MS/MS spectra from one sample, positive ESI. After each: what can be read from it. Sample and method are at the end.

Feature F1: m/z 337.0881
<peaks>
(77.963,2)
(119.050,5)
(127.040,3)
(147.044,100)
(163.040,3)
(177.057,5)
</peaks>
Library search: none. Candidate ion formulas, none certain: C20H14FO4+ (score 0.18, explains 92%). It comes off at 41 s.

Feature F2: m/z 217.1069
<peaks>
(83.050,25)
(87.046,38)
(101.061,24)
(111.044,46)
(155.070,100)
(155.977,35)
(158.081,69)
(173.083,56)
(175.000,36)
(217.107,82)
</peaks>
Ion formula C10H17O5+; adduct and structure open. This scan alone may not settle the call. It comes off at 31 s.

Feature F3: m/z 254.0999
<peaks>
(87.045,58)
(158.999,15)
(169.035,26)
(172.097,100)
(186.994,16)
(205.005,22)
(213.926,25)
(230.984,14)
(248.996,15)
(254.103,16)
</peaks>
Likely formula C10H17NO5 ([M+Na]+, ion C10H17NNaO5+). It comes off at 46 s.

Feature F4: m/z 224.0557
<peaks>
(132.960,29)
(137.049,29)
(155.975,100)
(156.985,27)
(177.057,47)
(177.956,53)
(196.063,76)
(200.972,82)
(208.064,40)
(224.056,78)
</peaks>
Tentative composition C10H10NO5+. This scan alone may not settle the call. Some main peaks are unassigned, so the spectrum may be mixed. It comes off at 48 s.

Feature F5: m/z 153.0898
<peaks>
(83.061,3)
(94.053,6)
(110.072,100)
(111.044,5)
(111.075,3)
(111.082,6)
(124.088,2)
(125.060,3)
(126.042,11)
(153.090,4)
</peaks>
Reads as inorganic or metal-containing ion. This scan alone may not settle the call. Confidence 0.78. It comes off at 29 s.

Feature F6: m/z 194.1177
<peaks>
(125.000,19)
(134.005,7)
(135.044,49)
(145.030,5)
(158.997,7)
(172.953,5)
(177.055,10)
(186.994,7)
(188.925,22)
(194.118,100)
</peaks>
Ion formula C11H16NO2+; adduct and structure open. It comes off at 32 s.

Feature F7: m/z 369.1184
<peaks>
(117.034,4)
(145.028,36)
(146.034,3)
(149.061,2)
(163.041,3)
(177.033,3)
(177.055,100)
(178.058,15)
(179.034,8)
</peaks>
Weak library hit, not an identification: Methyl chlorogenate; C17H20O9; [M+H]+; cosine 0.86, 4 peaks. No confident formula. It comes off at 41 s.

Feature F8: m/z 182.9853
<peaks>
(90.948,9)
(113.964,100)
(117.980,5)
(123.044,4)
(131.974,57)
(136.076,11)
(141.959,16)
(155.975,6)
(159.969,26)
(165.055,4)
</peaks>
Reads as inorganic or metal-containing ion. Confidence 0.80. It comes off at 33 s.

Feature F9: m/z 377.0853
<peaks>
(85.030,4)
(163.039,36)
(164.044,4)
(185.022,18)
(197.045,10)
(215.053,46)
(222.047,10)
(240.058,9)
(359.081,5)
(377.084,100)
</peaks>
Tentative composition C16H18NaO9+. Confidence 0.79. It comes off at 34 s.
Structure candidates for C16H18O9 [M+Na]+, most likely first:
- Chlorogenic Acid, O=C(C=Cc1ccc(O)c(O)c1)OC1CC(O)(C(=O)O)CC(O)C1O: 0.08
- O=C(C=Cc1ccc(O)c(O)c1)OC1CC(O)C(C(=O)O)C(O)C1O: 0.06
- O=C(C=Cc1ccc(O)c(O)c1)OC1CC(O)CC(O)(C(=O)O)C1O: 0.05
- 1-Caffeoylquinic acid, O=C(C=Cc1ccc(O)c(O)c1)OC1(C(=O)O)CC(O)C(O)C(O)C1: 0.05
- CC1OC(O)(C(=O)O)CC(OC(=O)C=Cc2ccc(O)c(O)c2)C1O: 0.04
- not listed: 0.72
Peaks:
- m/z 163.039 C9H7O3+
- m/z 185.022 C9H6NaO3+ (loss of C7H12O6)
- m/z 197.045 C9H9O5+ (loss of C7H9NaO4)
- m/z 215.053 C7H12NaO6+ (loss of C9H6O3)
- m/z 377.084 precursor

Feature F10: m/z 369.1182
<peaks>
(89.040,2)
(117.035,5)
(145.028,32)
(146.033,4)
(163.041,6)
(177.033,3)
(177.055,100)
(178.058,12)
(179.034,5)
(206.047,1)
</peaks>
Tentatively 3-O-Feruloylquinic acid, COc1cc(C=CC(=O)OC2CC(O)(C(=O)O)CC(O)C2O)ccc1O (C17H20O9, [M+H]+). Class: Organooxygen compounds. Confidence 0.68. It comes off at 46 s.
Structure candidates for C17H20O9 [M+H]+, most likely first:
- 3-O-Feruloylquinic acid, COc1cc(C=CC(=O)OC2CC(O)(C(=O)O)CC(O)C2O)ccc1O: 0.68
- COc1ccc(C=CC(=O)OC2CC(O)(C(=O)O)CC(O)C2O)cc1O: 0.08
- 4-Feruloylquinic acid, COc1cc(C=CC(=O)OC2C(O)CC(O)(C(=O)O)CC2O)ccc1O: 0.04
- not listed: 0.20
Peaks:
- m/z 145.028 C9H5O2+
- m/z 177.055 C10H9O3+ (loss of C7H12O6)
- m/z 179.034 C9H7O4+ (loss of C8H14O5)

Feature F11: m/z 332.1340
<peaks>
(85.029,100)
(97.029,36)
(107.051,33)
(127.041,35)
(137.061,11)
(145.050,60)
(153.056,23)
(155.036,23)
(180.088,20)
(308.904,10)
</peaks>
Ion formula C14H22NO8+; adduct and structure open. Class: Organooxygen compounds. This scan alone may not settle the call. Confidence 0.98. It comes off at 45 s.
Peaks:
- m/z 85.029 C4H5O2+
- m/z 97.029 C5H5O2+
- m/z 145.050 C6H9O4+ (loss of C8H13NO4)
- m/z 180.088 C6H14NO5+ (loss of C8H8O3)

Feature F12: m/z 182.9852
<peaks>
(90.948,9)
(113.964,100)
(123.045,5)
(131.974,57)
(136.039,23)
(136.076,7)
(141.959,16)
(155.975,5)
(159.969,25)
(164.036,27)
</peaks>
Reads as inorganic or metal-containing ion. Confidence 0.80. It comes off at 44 s.

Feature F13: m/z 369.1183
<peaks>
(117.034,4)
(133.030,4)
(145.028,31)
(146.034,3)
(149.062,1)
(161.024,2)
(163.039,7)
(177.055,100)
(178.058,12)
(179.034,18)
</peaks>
Tentatively 3-O-Feruloylquinic acid, COc1cc(C=CC(=O)OC2CC(O)(C(=O)O)CC(O)C2O)ccc1O (C17H20O9, [M+H]+). Class: Organooxygen compounds. Confidence 0.68. It comes off at 34 s.
Structure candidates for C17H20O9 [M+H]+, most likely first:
- 3-O-Feruloylquinic acid, COc1cc(C=CC(=O)OC2CC(O)(C(=O)O)CC(O)C2O)ccc1O: 0.68
- COc1ccc(C=CC(=O)OC2CC(O)(C(=O)O)CC(O)C2O)cc1O: 0.08
- 4-Feruloylquinic acid, COc1cc(C=CC(=O)OC2C(O)CC(O)(C(=O)O)CC2O)ccc1O: 0.04
- not listed: 0.20
Peaks:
- m/z 117.034 C8H5O+
- m/z 145.028 C9H5O2+
- m/z 163.039 C9H7O3+
- m/z 177.055 C10H9O3+ (loss of C7H12O6)
- m/z 179.034 C9H7O4+ (loss of C8H14O5)

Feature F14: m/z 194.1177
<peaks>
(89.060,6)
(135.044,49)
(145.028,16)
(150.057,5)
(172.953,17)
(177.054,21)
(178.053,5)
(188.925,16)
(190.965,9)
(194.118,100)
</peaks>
Ion formula C11H16NO2+; adduct and structure open. It comes off at 43 s.

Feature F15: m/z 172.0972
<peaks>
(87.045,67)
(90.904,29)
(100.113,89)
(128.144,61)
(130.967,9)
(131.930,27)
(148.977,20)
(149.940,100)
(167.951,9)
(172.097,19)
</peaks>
Ion formula C8H14NO3+; adduct and structure open. This scan alone may not settle the call. Some main peaks are unassigned, so the spectrum may be mixed. It comes off at 31 s.

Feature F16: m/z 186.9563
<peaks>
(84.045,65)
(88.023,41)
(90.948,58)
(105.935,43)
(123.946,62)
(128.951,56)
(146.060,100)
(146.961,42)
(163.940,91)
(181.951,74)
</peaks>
Reads as inorganic or metal-containing ion. Confidence 0.80. It comes off at 40 s.

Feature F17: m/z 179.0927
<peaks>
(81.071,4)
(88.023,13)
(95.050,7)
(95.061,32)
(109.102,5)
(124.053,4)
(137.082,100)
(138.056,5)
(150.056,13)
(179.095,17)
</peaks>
Tentative composition C8H11N4O+. Confidence 0.71. It comes off at 25 s.
Peaks:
- m/z 95.050 C6H7O+ (loss of C2H4N4)
- m/z 95.061 C5H7N2+ (loss of C3H4N2O)
- m/z 137.082 C6H9N4+ (loss of C2H2O)
- m/z 179.095 precursor

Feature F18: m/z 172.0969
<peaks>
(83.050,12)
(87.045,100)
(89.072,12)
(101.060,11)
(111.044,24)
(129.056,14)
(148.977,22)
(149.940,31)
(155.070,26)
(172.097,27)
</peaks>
Ion formula C8H14NO3+; adduct and structure open. This scan alone may not settle the call. Confidence 0.97. It comes off at 42 s.
Peaks:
- m/z 83.050 C5H7O+ (loss of C3H7NO2)
- m/z 87.045 C4H7O2+ (loss of C4H7NO)
- m/z 101.060 C5H9O2+ (loss of C3H5NO)
- m/z 111.044 C6H7O2+ (loss of C2H7NO)
- m/z 155.070 C8H11O3+ (loss of NH3)
- m/z 172.097 precursor

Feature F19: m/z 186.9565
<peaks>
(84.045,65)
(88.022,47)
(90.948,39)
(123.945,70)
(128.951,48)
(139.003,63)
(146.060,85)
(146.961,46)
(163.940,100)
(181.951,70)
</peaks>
Reads as inorganic or metal-containing ion. Confidence 0.80. It comes off at 46 s.

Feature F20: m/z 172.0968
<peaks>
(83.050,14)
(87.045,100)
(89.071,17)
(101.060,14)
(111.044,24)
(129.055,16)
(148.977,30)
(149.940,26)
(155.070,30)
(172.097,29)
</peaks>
Tentative composition C8H14NO3+. Possibly formed in the source. Confidence 0.80. It comes off at 48 s.
Peaks:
- m/z 83.050 C5H7O+ (loss of C3H7NO2)
- m/z 87.045 C4H7O2+ (loss of C4H7NO)
- m/z 101.060 C5H9O2+ (loss of C3H5NO)
- m/z 111.044 C6H7O2+ (loss of C2H7NO)
- m/z 129.055 C6H9O3+ (loss of C2H5N)
- m/z 155.070 C8H11O3+ (loss of NH3)
- m/z 172.097 precursor

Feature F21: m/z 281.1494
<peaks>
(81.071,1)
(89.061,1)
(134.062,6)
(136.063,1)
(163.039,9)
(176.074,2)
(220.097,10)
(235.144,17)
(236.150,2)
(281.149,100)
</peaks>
Tentative composition C14H21N2O4+. Confidence 0.83. It comes off at 43 s.
Peaks:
- m/z 163.039 C9H7O3+ (loss of C5H14N2O)
- m/z 220.097 C12H14NO3+ (loss of C2H7NO)
- m/z 235.144 C13H19N2O2+ (loss of CH2O2)
- m/z 281.149 precursor

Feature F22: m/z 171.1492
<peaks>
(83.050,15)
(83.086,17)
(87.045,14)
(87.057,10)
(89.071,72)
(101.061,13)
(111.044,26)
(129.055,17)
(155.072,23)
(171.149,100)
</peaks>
Tentative composition C9H19N2O+. It comes off at 24 s.

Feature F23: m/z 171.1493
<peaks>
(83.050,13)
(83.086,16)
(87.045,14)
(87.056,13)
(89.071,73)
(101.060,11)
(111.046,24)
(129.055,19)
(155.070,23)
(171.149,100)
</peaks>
Tentative composition C9H19N2O+. Confidence 0.69. It comes off at 29 s.
Structure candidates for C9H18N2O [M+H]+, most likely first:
- 2-amino-N-cyclohexylpropanamide, CC(N)C(=O)NC1CCCCC1: 0.08
- 3-Cyclohexyl-1,1-dimethylurea, CN(C)C(=O)NC1CCCCC1: 0.06
- not listed: 0.86
Peaks:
- m/z 83.050 C5H7O+ (loss of C4H12N2)
- m/z 83.086 C6H11+ (loss of C3H8N2O)
- m/z 87.056 C3H7N2O+ (loss of C6H12)
- m/z 89.071 C3H9N2O+ (loss of C6H10)
- m/z 171.149 precursor

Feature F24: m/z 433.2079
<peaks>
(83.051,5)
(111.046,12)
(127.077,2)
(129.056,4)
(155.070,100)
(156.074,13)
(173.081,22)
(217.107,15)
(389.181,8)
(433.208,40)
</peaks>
Tentatively 1,4,7,14,17,20-hexaoxacyclohexacosane-8,13,21,26-tetrone, O=C1CCCCC(=O)OCCOCCOC(=O)CCCCC(=O)OCCOCCO1 (C20H32O10, [M+H]+). Class: Carboxylic acids and derivatives. Confidence 0.67. It comes off at 39 s.
Structure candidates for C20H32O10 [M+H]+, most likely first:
- 1,4,7,14,17,20-hexaoxacyclohexacosane-8,13,21,26-tetrone, O=C1CCCCC(=O)OCCOCCOC(=O)CCCCC(=O)OCCOCCO1: 0.67
- not listed: 0.33
Peaks:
- m/z 129.056 C6H9O3+
- m/z 155.070 C8H11O3+
- m/z 173.081 C8H13O4+
- m/z 217.107 C10H17O5+
- m/z 389.181 C18H29O9+ (loss of C2H4O)
- m/z 433.208 precursor

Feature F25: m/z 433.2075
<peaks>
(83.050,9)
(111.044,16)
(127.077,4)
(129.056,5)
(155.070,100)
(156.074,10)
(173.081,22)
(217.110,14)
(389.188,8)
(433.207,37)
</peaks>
Tentatively Lactone G (AA-DEG), O=C1CCCCC(=O)OCCOCCO1 (C10H16O5, [2M+H]+). Another ion of the same compound would help confirm this. Confidence 0.67. It comes off at 45 s.
Peaks:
- m/z 83.050 C5H7O+
- m/z 111.044 C6H7O2+
- m/z 155.070 C8H11O3+
- m/z 173.081 C8H13O4+
- m/z 433.207 precursor

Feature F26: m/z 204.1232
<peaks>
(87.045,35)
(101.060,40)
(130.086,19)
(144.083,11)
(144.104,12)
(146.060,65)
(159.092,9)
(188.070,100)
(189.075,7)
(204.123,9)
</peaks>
Tentative composition C9H18NO4+. Some main peaks are unassigned, so the spectrum may be mixed. It comes off at 37 s.

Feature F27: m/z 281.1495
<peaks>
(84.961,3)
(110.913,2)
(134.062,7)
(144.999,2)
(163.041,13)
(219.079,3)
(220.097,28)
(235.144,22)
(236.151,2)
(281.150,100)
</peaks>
Tentative composition C14H21N2O4+. Confidence 0.83. It comes off at 48 s.
Peaks:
- m/z 220.097 C12H14NO3+ (loss of C2H7NO)
- m/z 235.144 C13H19N2O2+ (loss of CH2O2)
- m/z 281.150 precursor

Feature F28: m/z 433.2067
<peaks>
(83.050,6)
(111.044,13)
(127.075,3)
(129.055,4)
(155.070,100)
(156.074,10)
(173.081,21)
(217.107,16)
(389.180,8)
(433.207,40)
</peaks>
Tentatively 1,4,7,14,17,20-hexaoxacyclohexacosane-8,13,21,26-tetrone, O=C1CCCCC(=O)OCCOCCOC(=O)CCCCC(=O)OCCOCCO1 (C20H32O10, [M+H]+). Class: Carboxylic acids and derivatives. Confidence 0.67. It comes off at 24 s.
Structure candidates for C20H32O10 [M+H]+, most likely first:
- 1,4,7,14,17,20-hexaoxacyclohexacosane-8,13,21,26-tetrone, O=C1CCCCC(=O)OCCOCCOC(=O)CCCCC(=O)OCCOCCO1: 0.67
- not listed: 0.33
Peaks:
- m/z 83.050 C5H7O+
- m/z 111.044 C6H7O2+
- m/z 129.055 C6H9O3+
- m/z 155.070 C8H11O3+
- m/z 173.081 C8H13O4+
- m/z 217.107 C10H17O5+
- m/z 389.180 C18H29O9+ (loss of C2H4O)
- m/z 433.207 precursor

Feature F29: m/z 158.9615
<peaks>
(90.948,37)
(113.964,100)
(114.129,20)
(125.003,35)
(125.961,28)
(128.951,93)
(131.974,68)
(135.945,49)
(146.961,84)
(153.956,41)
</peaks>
Reads as inorganic or metal-containing ion. Confidence 0.80. It comes off at 37 s.

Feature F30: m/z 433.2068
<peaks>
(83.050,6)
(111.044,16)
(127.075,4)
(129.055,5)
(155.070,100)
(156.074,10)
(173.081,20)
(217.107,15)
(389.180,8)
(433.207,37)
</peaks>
Tentatively 1,4,7,14,17,20-hexaoxacyclohexacosane-8,13,21,26-tetrone, O=C1CCCCC(=O)OCCOCCOC(=O)CCCCC(=O)OCCOCCO1 (C20H32O10, [M+H]+). Class: Carboxylic acids and derivatives. Confidence 0.67. It comes off at 29 s.
Structure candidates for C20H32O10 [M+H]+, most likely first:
- 1,4,7,14,17,20-hexaoxacyclohexacosane-8,13,21,26-tetrone, O=C1CCCCC(=O)OCCOCCOC(=O)CCCCC(=O)OCCOCCO1: 0.67
- not listed: 0.33
Peaks:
- m/z 83.050 C5H7O+
- m/z 111.044 C6H7O2+
- m/z 129.055 C6H9O3+
- m/z 155.070 C8H11O3+
- m/z 173.081 C8H13O4+
- m/z 217.107 C10H17O5+
- m/z 389.180 C18H29O9+ (loss of C2H4O)
- m/z 433.207 precursor

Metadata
Organism: Zea mays
MS platform: Q-Exactive
Health: healthy
Method: Q-Exactive LC-MS/MS
Dataset: 3D-Maize I
